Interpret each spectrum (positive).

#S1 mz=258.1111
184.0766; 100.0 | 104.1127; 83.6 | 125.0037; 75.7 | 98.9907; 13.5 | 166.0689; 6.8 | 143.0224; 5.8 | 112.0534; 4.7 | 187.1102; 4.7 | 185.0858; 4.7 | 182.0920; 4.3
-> Ion formula C8H21NO6P+; adduct and structure open. This scan alone may not settle the call. Much of the strong signal is not assigned to this ion. RT = 19 s

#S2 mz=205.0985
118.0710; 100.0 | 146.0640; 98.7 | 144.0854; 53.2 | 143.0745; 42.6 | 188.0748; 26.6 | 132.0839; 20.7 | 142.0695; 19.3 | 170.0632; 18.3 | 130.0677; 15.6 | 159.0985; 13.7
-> Ion C11H13N2O2+, likely [M+H]+ of C11H12N2O2; structure open. Much of the strong signal is not assigned to this ion. RT = 45 s

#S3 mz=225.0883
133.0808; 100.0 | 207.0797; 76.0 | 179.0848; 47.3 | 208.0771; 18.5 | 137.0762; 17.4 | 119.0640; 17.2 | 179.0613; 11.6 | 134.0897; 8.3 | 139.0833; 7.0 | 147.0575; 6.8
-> Formula candidates: C7H17N2O4S+, score 0.39. RT = 104 s

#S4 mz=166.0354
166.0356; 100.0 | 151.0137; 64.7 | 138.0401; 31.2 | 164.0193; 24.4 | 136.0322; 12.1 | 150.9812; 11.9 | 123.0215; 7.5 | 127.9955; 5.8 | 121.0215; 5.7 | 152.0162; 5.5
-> Mass differences fit CO to 138.0401. RT = 174 s

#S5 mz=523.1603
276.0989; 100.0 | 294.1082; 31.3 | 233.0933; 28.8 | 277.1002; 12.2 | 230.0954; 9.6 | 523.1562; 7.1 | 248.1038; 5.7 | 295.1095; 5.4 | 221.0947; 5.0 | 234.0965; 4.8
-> Formula candidates: C29H23N4O6+, score 0.12. RT = 181 s

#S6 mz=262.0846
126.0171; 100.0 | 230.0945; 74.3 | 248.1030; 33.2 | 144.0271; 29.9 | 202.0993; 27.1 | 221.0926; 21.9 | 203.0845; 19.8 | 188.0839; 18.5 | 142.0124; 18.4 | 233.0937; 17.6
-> Mass differences fit C2H2O3 to 188.0839. By mass alone: 142.0124 C5H4NO4+. RT = 182 s

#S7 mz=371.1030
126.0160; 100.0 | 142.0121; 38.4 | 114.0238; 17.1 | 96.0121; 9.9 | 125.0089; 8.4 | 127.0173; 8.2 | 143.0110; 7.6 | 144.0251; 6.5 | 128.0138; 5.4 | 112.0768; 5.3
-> By mass alone: 142.0121 C5H4NO4+, 112.0768 C6H10NO+. RT = 239 s

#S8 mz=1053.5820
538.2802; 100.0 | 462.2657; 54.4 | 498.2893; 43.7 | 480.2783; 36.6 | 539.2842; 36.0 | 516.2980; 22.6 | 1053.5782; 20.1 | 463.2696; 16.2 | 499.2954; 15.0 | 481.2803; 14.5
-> Ion formula C52H90N2NaO14S2+; adduct and structure open. RT = 256 s

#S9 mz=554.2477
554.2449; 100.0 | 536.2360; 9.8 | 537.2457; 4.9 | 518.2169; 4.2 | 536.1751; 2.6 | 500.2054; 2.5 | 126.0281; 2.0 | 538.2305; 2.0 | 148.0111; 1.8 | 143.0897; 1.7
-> Mass differences fit H2O to 536.2360. Formula candidates: C31H35F3N3OS+, score 0.36. RT = 257 s

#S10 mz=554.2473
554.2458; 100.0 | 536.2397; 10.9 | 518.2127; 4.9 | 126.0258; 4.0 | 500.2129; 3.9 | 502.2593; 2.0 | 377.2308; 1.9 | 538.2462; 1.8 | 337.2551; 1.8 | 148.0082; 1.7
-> Mass differences fit H2O to 536.2397, 3 H2O to 500.2129. RT = 258 s

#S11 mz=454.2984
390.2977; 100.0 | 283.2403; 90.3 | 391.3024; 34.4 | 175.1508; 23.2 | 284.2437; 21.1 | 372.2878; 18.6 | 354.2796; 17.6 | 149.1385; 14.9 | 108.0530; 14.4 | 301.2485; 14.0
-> By mass alone: 149.1385 C5H17N4O+. RT = 260 s

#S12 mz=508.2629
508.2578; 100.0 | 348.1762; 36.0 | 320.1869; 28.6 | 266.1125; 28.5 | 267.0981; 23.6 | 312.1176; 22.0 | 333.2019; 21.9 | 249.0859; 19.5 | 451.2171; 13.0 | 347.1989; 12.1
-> Formula candidates: C25H38N3O8+, score 0.26. RT = 268 s

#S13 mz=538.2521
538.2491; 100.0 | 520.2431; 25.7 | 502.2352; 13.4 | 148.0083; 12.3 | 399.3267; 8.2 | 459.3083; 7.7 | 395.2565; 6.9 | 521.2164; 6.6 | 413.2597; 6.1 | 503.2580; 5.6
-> Mass differences fit H2O to 520.2431. RT = 286 s

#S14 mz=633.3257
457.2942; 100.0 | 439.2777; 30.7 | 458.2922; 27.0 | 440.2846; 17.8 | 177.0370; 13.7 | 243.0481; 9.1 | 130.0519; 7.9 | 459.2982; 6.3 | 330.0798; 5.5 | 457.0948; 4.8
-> Ion C32H50NaO11+, likely [M+Na]+ of C32H50O11; structure open. Likely class: Steroids and steroid derivatives. RT = 294 s.
Peaks: 439.2777 C26H40NaO4+; 177.0370 C4H10NaO6+

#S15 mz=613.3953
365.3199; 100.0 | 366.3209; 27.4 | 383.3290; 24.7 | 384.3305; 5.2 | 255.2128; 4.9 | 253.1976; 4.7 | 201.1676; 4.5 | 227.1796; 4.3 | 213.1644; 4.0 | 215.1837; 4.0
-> Best ion formula, uncertain: C33H57O10+. This scan alone may not settle the call. Much of the strong signal is not assigned to this ion. RT = 302 s

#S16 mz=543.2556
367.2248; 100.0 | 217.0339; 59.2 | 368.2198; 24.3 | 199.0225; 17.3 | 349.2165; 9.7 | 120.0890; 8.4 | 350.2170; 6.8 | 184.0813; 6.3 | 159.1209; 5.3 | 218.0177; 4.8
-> Best ion formula, uncertain: C28H40NaO9+. RT = 307 s.
Peaks: 367.2248 C22H32NaO3+; 217.0339 C8H9O7+

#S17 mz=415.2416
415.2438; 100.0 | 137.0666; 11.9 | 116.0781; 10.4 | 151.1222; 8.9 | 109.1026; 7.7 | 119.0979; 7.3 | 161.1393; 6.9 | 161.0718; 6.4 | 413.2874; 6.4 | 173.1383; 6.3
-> Best ion formula, uncertain: C18H40O8P+. This scan alone may not settle the call. RT = 317 s

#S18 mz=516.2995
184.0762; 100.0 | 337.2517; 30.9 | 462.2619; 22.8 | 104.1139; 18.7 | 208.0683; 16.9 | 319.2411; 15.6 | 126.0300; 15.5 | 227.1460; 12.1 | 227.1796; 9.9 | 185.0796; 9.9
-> No confident match or formula. RT = 318 s

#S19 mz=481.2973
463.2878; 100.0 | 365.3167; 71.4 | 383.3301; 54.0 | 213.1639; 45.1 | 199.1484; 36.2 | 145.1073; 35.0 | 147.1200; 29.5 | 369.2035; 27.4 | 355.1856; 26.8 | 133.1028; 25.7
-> Ion C27H45O5S+, likely [M+H-2H2O]+ of C27H48O7S; structure open. This scan alone may not settle the call. RT = 324 s.
Peaks: 463.2878 C27H43O4S+ (loss of H2O); 383.3301 C27H43O+ (loss of H2O4S); 213.1639 C16H21+; 199.1484 C15H19+; 147.1200 C8H19S+; 133.1028 C7H17S+

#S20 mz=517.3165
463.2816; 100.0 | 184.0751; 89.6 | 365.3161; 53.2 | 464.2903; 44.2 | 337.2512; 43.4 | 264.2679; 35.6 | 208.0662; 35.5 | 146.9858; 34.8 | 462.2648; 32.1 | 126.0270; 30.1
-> Mass differences fit 3 H2O to 463.2816, C6H12O6 to 337.2512. RT = 327 s

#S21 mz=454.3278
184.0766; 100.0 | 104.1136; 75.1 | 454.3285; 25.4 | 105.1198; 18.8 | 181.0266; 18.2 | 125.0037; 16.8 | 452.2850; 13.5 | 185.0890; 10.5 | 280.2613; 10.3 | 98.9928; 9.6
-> Best ion formula, uncertain: C22H49NO6P+. This scan alone may not settle the call. RT = 332 s

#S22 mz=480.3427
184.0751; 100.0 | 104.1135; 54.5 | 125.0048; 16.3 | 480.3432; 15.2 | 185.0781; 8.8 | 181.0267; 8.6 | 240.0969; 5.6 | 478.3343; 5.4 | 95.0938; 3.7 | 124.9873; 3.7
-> Best ion formula, uncertain: C24H51NO6P+. RT = 342 s

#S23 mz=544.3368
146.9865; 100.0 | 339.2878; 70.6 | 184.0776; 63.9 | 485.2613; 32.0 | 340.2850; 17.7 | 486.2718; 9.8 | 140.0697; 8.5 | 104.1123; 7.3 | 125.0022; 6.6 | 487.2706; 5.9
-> Ion C26H52NNaO7P+, likely [M+Na]+ of C26H52NO7P; structure open. RT = 358 s.
Peaks: 485.2613 C23H43NaO7P+ (loss of C3H9N)

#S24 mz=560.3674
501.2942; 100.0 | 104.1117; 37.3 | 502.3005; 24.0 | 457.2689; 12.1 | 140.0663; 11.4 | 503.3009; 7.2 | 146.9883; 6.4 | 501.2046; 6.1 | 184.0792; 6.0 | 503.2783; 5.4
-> A weak lead: LPC 19:0, C27H56NO7P, [M+Na]+. RT = 370 s.
Peaks: 501.2942 C24H47NaO7P+ (loss of C3H9N); 457.2689 C22H43NaO6P+; 140.0663 C5H11NNaO2+

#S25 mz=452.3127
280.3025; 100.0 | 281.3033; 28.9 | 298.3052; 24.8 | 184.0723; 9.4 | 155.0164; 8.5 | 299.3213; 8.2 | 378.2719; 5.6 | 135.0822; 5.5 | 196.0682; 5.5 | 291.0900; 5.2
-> A weak lead: LPE O-17:1, C22H46NO6P, [M+H]+. This scan alone may not settle the call. RT = 373 s.
Peaks: 280.3025 C19H38N+; 184.0723 C5H15NO4P+

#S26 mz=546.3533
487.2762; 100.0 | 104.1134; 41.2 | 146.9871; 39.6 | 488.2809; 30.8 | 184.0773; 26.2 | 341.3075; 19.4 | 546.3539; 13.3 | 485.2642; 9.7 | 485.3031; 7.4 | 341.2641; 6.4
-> A weak lead: LPC 18:0, C26H54NO7P, [M+Na]+. This scan alone may not settle the call. RT = 385 s.
Peaks: 546.3539 C26H54NNaO7P+ (precursor); 487.2762 C23H45NaO7P+ (loss of C3H9N); 485.3031 C24H47NaO6P+ (loss of C2H7NO); 341.2641 C18H38NaO4+; 184.0773 C12H10NO+

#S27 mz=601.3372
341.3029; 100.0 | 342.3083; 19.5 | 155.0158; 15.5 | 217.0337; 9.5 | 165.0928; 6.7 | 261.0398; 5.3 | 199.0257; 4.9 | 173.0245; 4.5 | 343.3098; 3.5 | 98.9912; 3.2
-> Likely the lipid LPI 18:0 (C27H53O12P, [M+H]+). This scan alone may not settle the call. RT = 397 s.
Peaks: 341.3029 C21H41O3+; 261.0398 C13H9O6+; 217.0337 C8H9O7+

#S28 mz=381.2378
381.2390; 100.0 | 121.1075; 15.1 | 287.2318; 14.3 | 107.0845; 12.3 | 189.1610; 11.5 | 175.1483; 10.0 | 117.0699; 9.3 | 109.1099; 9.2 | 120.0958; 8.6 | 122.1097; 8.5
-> Best ion formula, uncertain: C18H38O6P+. Another ion of the same compound would help confirm this. RT = 405 s

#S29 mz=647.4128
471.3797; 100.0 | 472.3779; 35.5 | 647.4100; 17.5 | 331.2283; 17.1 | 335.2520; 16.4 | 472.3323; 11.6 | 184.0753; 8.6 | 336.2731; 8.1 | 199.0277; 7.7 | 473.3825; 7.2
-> Best ion formula, uncertain: C35H60NaO9+. This scan alone may not settle the call. RT = 419 s.
Peaks: 647.4100 C35H60NaO9+ (precursor); 471.3797 C29H52NaO3+; 335.2520 C19H36NaO3+; 331.2283 C21H31O3+

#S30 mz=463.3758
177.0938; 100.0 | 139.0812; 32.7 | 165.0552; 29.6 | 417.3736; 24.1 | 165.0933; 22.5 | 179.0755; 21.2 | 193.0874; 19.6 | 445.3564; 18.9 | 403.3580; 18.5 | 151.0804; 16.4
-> Best ion formula, uncertain: C29H51O4+. Much of the strong signal is not assigned to this ion. RT = 463 s

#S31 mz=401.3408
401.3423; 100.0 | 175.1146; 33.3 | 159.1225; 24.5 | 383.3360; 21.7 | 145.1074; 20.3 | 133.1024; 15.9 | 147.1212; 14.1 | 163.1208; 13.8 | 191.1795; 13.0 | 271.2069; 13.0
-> Best ion formula, uncertain: C27H45O2+. RT = 481 s

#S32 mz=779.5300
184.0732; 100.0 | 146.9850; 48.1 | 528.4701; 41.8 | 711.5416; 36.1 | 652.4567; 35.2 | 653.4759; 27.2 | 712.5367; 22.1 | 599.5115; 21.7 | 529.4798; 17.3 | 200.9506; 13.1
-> Best ion formula, uncertain: C43H76N2O8P+. This scan alone may not settle the call. RT = 506 s.
Peaks: 184.0732 C5H15NO4P+; 146.9850 C4H4O4P+

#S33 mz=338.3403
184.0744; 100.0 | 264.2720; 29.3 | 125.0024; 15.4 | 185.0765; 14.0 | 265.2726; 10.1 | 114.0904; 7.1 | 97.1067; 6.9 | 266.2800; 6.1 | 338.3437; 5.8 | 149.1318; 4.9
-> Formula candidates: C22H44NO+, score 0.38. RT = 508 s

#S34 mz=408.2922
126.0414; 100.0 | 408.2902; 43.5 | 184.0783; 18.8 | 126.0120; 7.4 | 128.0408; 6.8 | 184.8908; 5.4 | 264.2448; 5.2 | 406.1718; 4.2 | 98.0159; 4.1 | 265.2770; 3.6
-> Best ion formula, uncertain: C24H42NO2S+. This scan alone may not settle the call. Much of the strong signal is not assigned to this ion. RT = 509 s

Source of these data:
Source given for the study: animalia
Mass spectrometer: maXis
Preparation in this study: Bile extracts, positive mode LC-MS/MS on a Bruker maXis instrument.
Material: bile
Method: positive mode LC-MS/MS, maXis
Project: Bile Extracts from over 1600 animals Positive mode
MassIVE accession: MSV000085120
